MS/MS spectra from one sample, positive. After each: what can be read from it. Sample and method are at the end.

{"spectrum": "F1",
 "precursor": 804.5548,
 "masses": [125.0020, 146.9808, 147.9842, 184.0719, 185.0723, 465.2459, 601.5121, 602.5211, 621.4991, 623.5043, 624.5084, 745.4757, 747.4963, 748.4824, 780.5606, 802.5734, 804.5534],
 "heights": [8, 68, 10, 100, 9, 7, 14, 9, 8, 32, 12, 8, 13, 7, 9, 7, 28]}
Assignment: Probably PC 38:7, C46H78NO8P, as [M+H]+. A better scan would help confirm this. Estimated probability 0.81. RT 632 s.
Fragment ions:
804.5534 C46H79NO8P+ precursor
748.4824 C42H71NO8P+ (loss of C4H8)
747.4963 C43H72O8P+ (loss of C3H7N)
745.4757 C43H70O8P+ (loss of C3H9N)

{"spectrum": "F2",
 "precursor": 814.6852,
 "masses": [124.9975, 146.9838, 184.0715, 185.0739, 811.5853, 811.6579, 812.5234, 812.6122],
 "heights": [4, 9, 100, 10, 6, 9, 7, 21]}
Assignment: Tentative composition C47H94N2O6P+. The selected precursor is its M+1 isotope peak. Estimated probability 0.51. RT 658 s.

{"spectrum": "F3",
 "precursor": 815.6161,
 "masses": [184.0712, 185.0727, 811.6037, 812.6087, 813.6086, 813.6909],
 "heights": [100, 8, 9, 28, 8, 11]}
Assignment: Tentative composition C45H88N2O8P+. RT 680 s.

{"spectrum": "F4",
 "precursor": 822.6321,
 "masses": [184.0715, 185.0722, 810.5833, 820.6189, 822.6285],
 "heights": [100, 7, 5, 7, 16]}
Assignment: Likely formula C48H88NO7P ([M+H]+, ion C48H89NO7P+). Estimated probability 0.78. RT 736 s.

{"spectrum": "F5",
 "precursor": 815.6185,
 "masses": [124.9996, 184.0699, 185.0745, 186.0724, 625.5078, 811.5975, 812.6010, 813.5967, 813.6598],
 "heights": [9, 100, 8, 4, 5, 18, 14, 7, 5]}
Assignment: Tentative composition C45H88N2O8P+. A better scan would help confirm this. RT 764 s.

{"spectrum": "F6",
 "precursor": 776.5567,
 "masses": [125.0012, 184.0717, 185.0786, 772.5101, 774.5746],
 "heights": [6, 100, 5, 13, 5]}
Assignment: Tentative composition C45H79NO7P+. Class: Glycerophospholipids. Estimated probability 0.84. RT 817 s.

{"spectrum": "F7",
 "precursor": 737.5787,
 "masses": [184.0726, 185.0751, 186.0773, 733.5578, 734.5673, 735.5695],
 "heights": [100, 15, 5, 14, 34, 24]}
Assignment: Tentative composition C39H82N2O8P+. Another ion of the same compound would help confirm this. Estimated probability 0.64. RT 980 s.

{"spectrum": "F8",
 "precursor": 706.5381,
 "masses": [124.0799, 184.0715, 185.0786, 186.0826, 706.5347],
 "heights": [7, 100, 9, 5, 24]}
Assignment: Tentative composition C38H77NO8P+. Class: Glycerophospholipids. Estimated probability 0.56. RT 1033 s.

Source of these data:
Organism: Homo sapiens
Acquired on: maXis
Preparation in this study: Tissue sections extracted with ethyl acetate:methanol:water 2:2:1 (1 ml/g), dried, analysed by LC-MS/MS on a maXis high-resolution QTOF.
Material: lung tissue
Extract: ethyl acetate:methanol:water 2:2:1
Clinical group: cystic fibrosis
Dataset: Cystic Fibrosis Human lung tissue
